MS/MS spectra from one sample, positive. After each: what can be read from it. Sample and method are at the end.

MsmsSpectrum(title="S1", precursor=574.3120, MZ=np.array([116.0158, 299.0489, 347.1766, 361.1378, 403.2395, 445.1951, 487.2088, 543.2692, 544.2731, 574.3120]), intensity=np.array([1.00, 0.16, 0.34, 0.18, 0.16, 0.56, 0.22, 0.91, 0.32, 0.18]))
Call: Losses from the precursor: CH5N to 543.2692. Retention 571 s.

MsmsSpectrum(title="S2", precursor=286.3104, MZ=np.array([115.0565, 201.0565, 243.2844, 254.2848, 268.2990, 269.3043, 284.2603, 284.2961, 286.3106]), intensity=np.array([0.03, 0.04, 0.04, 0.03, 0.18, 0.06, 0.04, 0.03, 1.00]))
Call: Probably SPB 18:0;O, C18H39NO, as [M+H]+. Retention 513 s.

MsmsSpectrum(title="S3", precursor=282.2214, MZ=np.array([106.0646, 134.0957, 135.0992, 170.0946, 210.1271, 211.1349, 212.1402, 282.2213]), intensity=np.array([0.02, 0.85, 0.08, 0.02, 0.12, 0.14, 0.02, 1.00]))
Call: Tentatively N-phenyl-4-(2,4,4-trimethylpentan-2-yl)aniline, CC(C)(C)CC(C)(C)c1ccc(Nc2ccccc2)cc1 (C20H27N, [M+H]+). Retention 530 s.
Structure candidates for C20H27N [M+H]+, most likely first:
- N-phenyl-4-(2,4,4-trimethylpentan-2-yl)aniline, CC(C)(C)CC(C)(C)c1ccc(Nc2ccccc2)cc1, p=0.58
- DBDPA, CC(C)(C)c1ccc(Nc2ccc(C(C)(C)C)cc2)cc1, p=0.10
- 4-(2-methylheptan-2-yl)-N-phenylaniline, CCCCCC(C)(C)c1ccc(Nc2ccccc2)cc1, p=0.06
- other, p=0.26
Fragment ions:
- m/z 282.2213 C20H28N+ (precursor)
- m/z 211.1349 C15H17N+•
- m/z 210.1271 C15H16N+ (C5H12 lost)
- m/z 134.0957 C9H12N+ (C11H16 lost)

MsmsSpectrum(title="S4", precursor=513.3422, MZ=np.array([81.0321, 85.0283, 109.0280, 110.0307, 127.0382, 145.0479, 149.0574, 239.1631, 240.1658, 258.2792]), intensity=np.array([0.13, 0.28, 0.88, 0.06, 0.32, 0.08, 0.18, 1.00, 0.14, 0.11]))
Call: Tentative composition C28H49O8+. Retention 527 s.
Fragment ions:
- m/z 239.1631 C14H23O3+
- m/z 145.0479 C6H9O4+
- m/z 127.0382 C6H7O3+
- m/z 109.0280 C6H5O2+
- m/z 85.0283 C4H5O2+
- m/z 81.0321 C5H5O+

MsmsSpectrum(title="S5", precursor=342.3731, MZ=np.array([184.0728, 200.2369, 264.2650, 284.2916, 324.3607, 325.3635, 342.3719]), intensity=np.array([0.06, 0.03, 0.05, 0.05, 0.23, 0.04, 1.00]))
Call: C22H48NO+; most likely C22H47NO as [M+H]+. No structure assigned. Retention 549 s.
Fragment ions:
- m/z 342.3719 C22H48NO+ (precursor)
- m/z 324.3607 C22H46N+ (H2O lost)
- m/z 284.2916 C18H38NO+ (C4H10 lost)
- m/z 200.2369 C13H30N+ (C9H18O lost)

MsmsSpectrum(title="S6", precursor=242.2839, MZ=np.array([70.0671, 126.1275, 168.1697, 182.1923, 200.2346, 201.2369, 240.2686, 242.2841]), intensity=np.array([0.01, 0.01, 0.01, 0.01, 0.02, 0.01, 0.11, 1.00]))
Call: Losses from the precursor: C3H6 to 200.2346. Tentative formulas, best first: C16H36N+ (score 0.67, explains 48%). Retention 521 s.

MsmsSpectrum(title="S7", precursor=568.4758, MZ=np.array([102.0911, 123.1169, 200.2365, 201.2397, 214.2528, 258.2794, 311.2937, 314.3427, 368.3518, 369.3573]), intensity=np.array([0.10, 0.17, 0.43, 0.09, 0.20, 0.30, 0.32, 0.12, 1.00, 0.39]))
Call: Low-mass fragments fit 123.1169 C9H15+, 102.0911 C5H12NO+. Tentative formulas, best first: C37H62NO3+ (score 0.15, explains 79%). Retention 515 s.

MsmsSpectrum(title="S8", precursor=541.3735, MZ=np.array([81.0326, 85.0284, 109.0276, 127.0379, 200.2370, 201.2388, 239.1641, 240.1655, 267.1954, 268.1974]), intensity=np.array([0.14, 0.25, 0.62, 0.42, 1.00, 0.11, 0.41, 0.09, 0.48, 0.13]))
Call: Tentative composition C30H53O8+. Retention 560 s.
Fragment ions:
- m/z 267.1954 C16H27O3+
- m/z 239.1641 C14H23O3+
- m/z 127.0379 C6H7O3+
- m/z 109.0276 C6H5O2+
- m/z 85.0284 C4H5O2+
- m/z 81.0326 C5H5O+

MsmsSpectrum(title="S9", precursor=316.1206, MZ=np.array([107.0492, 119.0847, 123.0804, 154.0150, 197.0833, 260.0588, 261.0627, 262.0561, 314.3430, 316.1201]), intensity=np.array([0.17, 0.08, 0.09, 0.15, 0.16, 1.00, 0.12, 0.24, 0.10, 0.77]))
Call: [M+H]+ of C17H18ClN3O, probably Bumetrizole, Cc1cc(-n2nc3ccc(Cl)cc3n2)c(O)c(C(C)(C)C)c1. Retention 569 s.

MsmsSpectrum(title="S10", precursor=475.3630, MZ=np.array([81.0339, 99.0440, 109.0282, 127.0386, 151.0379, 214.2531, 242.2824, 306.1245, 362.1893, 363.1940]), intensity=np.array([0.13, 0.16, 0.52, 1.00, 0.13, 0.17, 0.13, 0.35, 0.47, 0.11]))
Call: Low-mass fragments fit 127.0386 C6H7O3+, 109.0282 C6H5O2+, 99.0440 C5H7O2+, 81.0339 C5H5O+. Retention 547 s.

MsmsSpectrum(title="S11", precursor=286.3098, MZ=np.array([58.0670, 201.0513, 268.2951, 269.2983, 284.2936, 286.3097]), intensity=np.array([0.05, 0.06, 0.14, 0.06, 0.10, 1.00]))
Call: The ion is C18H40NO+. Retention 545 s.

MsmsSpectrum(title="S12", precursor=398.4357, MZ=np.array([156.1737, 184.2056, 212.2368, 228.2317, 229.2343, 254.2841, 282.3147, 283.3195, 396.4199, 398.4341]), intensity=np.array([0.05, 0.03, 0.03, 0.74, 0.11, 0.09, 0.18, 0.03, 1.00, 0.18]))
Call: The ion is C26H56NO+. Retention 518 s.

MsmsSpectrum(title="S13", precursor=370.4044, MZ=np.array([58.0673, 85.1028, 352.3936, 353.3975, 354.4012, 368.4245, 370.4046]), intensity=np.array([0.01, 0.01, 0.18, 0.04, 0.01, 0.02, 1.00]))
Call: C24H52NO+; most likely C24H51NO as [M+H]+. No structure assigned. Retention 555 s.
Structure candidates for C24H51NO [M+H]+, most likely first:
- CCCCCCCCCCCCCCCCCCCCCNCC(C)O (in silico), p=0.08
- 1-aminotetracosan-2-ol, CCCCCCCCCCCCCCCCCCCCCCC(O)CN, p=0.05
- other, p=0.87
Fragment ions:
- m/z 370.4046 C24H52NO+ (precursor)
- m/z 352.3936 C24H50N+ (H2O lost)

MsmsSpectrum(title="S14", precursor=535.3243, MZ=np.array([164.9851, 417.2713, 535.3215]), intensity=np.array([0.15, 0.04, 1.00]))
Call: Tentative composition C28H48NaO8+. Another ion of the same compound would help confirm this. Retention 528 s.

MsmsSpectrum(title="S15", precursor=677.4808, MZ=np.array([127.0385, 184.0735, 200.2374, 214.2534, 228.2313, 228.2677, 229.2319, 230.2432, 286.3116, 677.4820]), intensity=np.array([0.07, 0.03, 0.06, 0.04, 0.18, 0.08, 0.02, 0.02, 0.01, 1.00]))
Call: Tentative composition C34H70NaO11+. Another ion of the same compound would help confirm this. Retention 510 s.

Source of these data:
Source given for the study: food metagenome
Acquired on: maXis
Extract: ethanol
Method: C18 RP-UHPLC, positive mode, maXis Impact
Project: GFOP - Food - Plate8 normalLQ
